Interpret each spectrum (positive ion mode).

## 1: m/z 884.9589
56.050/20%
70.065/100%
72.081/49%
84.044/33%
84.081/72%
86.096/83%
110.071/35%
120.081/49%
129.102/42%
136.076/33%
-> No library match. Formula: undetermined. By mass alone: 136.076 C8H10NO+, 110.071 C5H8N3+, 86.096 C5H12N+, 84.081 C5H10N+, 84.044 C4H6NO+, 72.081 C4H10N+, 70.065 C4H8N+, 56.050 C3H6N+. RT 5.2 min.

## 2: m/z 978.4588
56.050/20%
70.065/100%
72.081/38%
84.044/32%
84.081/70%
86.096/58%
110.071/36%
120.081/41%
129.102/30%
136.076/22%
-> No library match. Formula: undetermined. By mass alone: 136.076 C8H10NO+, 110.071 C5H8N3+, 86.096 C5H12N+, 84.081 C5H10N+, 84.044 C4H6NO+, 72.081 C4H10N+, 70.065 C4H8N+, 56.050 C3H6N+. RT 5.2 min.

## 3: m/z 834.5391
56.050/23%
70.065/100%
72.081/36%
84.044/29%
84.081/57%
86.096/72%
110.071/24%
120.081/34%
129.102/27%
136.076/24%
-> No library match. Formula: undetermined. By mass alone: 136.076 C8H10NO+, 110.071 C5H8N3+, 86.096 C5H12N+, 84.081 C5H10N+, 84.044 C4H6NO+, 72.081 C4H10N+, 70.065 C4H8N+, 56.050 C3H6N+. RT 5.2 min.

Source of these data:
Species: Mus musculus
Mass spectrometer: Q Exactive
Preparation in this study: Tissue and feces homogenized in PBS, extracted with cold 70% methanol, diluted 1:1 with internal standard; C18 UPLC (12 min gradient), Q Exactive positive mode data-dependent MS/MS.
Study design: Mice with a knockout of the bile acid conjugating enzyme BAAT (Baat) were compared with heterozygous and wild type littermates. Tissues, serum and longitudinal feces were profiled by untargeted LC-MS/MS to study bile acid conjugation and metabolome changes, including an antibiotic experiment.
Run details: extract: 70% methanol; material: liver
Project: BAAT knockout mouse metabolome
MassIVE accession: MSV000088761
